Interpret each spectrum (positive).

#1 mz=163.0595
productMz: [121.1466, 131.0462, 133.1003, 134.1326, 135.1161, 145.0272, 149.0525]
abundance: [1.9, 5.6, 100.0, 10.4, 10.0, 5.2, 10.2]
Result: Tentative composition C6H11O5+. A better scan would help confirm this. Much of the strong signal is not assigned to this ion. tR 642 s.

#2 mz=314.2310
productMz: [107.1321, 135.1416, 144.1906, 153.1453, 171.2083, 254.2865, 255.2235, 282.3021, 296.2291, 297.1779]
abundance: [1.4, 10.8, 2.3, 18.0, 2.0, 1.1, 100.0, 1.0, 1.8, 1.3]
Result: Tentative composition C17H32NO4+. A better scan would help confirm this. Much of the strong signal is not assigned to this ion. tR 642 s.

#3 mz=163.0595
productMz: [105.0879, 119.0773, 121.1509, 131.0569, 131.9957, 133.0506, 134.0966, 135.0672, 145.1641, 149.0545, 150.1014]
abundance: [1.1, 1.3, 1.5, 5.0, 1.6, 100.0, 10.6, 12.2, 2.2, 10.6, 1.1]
assignment: [null, null, null, null, null, "C5H9O4+", null, null, null, null, null]
Result: Tentative composition C6H11O5+. A better scan would help confirm this. (p = 0.72). tR 643 s.

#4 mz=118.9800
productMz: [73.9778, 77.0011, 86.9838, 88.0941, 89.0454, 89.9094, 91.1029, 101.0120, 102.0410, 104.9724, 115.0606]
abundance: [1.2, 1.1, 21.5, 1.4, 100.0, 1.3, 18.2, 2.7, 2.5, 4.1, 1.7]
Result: Likely inorganic or metal-containing ion. A better scan would help confirm this. (p = 0.78). tR 643 s.

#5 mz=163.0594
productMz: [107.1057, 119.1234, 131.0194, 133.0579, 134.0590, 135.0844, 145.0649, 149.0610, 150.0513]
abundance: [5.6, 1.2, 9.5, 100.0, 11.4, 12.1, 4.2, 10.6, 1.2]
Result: Tentative composition C6H11O5+. A better scan would help confirm this. Much of the strong signal is not assigned to this ion. tR 643 s.

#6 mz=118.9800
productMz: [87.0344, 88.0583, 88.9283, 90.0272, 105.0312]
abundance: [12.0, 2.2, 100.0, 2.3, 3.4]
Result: Likely inorganic or metal-containing ion. A better scan would help confirm this. (p = 0.78). tR 644 s.

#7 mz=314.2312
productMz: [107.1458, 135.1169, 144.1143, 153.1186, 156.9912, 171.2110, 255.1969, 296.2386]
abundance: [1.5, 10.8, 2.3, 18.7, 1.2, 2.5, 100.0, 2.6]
assignment: [null, "C10H15+", null, null, null, null, "C15H27O3+", null]
Result: Tentative composition C17H32NO4+. A better scan would help confirm this. (p = 0.64). tR 644 s.

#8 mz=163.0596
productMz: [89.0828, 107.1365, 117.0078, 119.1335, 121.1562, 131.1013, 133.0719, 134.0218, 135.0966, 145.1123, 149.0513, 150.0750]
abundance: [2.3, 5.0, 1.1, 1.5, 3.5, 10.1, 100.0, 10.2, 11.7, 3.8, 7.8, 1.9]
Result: Tentative composition C6H11O5+. A better scan would help confirm this. Much of the strong signal is not assigned to this ion. tR 644 s.

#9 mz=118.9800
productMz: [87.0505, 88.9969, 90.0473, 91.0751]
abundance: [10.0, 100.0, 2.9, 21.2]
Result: Likely inorganic or metal-containing ion. A better scan would help confirm this. (p = 0.78). tR 645 s.

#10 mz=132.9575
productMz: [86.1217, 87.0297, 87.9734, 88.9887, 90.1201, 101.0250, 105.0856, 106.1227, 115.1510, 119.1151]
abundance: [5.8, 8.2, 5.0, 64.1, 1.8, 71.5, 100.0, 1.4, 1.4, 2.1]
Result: Likely inorganic or metal-containing ion. A better scan would help confirm this. (p = 0.71). tR 645 s.

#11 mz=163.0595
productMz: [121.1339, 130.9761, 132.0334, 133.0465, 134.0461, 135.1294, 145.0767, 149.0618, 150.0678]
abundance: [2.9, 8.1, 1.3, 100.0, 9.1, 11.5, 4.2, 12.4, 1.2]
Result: Tentative composition C6H11O5+. A better scan would help confirm this. tR 645 s.

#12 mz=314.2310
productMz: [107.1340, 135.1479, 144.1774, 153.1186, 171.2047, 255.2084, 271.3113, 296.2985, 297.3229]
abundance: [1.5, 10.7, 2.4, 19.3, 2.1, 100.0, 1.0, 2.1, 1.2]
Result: Tentative composition C17H32NO4+. A better scan would help confirm this. Much of the strong signal is not assigned to this ion. tR 645 s.

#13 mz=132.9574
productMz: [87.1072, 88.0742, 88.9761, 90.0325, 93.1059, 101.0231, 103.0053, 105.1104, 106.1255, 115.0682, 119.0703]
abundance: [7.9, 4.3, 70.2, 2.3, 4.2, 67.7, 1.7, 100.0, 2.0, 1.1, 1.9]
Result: Likely inorganic or metal-containing ion. A better scan would help confirm this. (p = 0.73). tR 646 s.

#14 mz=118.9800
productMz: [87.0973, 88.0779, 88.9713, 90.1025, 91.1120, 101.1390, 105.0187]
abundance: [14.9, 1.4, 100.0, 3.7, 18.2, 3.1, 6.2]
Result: Likely inorganic or metal-containing ion. A better scan would help confirm this. (p = 0.78). tR 646 s.

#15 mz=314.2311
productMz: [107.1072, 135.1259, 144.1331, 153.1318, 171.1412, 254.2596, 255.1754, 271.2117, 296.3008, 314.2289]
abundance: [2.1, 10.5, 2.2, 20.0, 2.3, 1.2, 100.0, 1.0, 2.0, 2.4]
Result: Tentative composition C17H32NO4+. A better scan would help confirm this. Much of the strong signal is not assigned to this ion. tR 646 s.

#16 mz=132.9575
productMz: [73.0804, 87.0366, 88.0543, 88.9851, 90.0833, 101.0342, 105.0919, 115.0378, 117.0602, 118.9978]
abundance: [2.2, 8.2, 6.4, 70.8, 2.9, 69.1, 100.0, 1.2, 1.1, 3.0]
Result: Likely inorganic or metal-containing ion. A better scan would help confirm this. (p = 0.70). tR 646 s.

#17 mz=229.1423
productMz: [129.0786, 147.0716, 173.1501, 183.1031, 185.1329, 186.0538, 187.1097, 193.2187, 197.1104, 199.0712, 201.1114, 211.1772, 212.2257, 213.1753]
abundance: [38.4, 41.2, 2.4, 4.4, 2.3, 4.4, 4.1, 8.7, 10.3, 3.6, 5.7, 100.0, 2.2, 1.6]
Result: Tentative composition C12H21O4+. A better scan would help confirm this. Much of the strong signal is not assigned to this ion. tR 647 s.

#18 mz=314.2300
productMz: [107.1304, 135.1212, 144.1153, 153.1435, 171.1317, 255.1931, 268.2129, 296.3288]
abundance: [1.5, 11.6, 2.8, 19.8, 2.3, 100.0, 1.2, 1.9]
assignment: [null, null, null, null, null, "C15H27O3+", null, null]
Result: Tentative composition C17H32NO4+. A better scan would help confirm this. (p = 0.69). tR 647 s.

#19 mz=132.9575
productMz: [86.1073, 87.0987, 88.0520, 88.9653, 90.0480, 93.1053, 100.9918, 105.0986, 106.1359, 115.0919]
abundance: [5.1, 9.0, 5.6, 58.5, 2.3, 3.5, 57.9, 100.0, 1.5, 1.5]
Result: Likely inorganic or metal-containing ion. A better scan would help confirm this. (p = 0.62). tR 647 s.

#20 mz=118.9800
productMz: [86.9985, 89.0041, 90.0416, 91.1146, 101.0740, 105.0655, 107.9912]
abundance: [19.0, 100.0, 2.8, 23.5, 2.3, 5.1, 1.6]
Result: Likely inorganic or metal-containing ion. A better scan would help confirm this. (p = 0.78). tR 648 s.

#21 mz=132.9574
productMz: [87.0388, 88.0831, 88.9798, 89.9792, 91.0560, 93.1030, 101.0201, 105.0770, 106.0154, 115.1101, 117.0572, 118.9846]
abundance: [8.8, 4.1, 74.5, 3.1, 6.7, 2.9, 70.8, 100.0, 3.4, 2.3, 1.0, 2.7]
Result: Likely inorganic or metal-containing ion. A better scan would help confirm this. (p = 0.62). tR 648 s.

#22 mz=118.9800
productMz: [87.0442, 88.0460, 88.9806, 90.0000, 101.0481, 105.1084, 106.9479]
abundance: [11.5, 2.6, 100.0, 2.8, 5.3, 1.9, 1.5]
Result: Likely inorganic or metal-containing ion. A better scan would help confirm this. (p = 0.78). tR 649 s.

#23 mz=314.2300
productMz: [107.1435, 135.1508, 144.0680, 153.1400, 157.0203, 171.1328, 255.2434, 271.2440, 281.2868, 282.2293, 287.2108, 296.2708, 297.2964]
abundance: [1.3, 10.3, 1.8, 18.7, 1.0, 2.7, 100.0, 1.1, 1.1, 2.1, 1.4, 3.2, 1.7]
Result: Tentative composition C17H32NO4+. A better scan would help confirm this. Much of the strong signal is not assigned to this ion. tR 649 s.

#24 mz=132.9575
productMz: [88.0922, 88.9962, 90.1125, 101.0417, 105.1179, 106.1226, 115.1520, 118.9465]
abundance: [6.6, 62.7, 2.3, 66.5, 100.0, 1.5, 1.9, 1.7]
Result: Likely inorganic or metal-containing ion. A better scan would help confirm this. (p = 0.65). tR 649 s.

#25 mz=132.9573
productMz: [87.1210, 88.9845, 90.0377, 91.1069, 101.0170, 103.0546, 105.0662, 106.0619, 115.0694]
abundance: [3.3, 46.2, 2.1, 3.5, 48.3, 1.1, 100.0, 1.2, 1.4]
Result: Likely inorganic or metal-containing ion. A better scan would help confirm this. (p = 0.68). tR 650 s.

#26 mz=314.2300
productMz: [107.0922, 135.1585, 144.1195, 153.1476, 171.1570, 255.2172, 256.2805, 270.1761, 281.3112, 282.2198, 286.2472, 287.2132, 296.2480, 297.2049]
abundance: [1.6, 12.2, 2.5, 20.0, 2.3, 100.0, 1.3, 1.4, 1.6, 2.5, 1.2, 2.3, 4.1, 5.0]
assignment: [null, null, null, null, null, null, null, null, null, null, null, null, null, "C17H29O4+"]
Result: Tentative composition C17H32NO4+. A better scan would help confirm this. (p = 0.72). tR 650 s.

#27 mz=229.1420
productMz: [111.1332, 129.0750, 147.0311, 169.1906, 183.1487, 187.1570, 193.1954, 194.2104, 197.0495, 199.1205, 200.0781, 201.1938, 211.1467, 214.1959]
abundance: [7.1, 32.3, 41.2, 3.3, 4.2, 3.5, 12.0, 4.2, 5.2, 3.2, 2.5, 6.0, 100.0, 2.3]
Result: Tentative composition C12H21O4+. A better scan would help confirm this. Much of the strong signal is not assigned to this ion. tR 650 s.

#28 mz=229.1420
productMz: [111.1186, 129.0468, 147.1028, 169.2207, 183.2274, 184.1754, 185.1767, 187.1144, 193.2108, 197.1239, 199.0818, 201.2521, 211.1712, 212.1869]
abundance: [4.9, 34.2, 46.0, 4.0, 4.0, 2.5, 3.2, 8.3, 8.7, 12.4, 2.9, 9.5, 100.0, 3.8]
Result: Tentative composition C12H21O4+. A better scan would help confirm this. Much of the strong signal is not assigned to this ion. tR 651 s.

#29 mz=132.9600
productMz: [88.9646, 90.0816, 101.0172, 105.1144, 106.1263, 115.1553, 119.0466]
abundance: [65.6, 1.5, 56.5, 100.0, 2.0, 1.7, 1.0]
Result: Likely inorganic or metal-containing ion. A better scan would help confirm this. (p = 0.78). tR 652 s.

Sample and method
Instrument: LTQ Orbitrap Velos (Thermo Scientific)
This injection: run type: pooled QC
Title: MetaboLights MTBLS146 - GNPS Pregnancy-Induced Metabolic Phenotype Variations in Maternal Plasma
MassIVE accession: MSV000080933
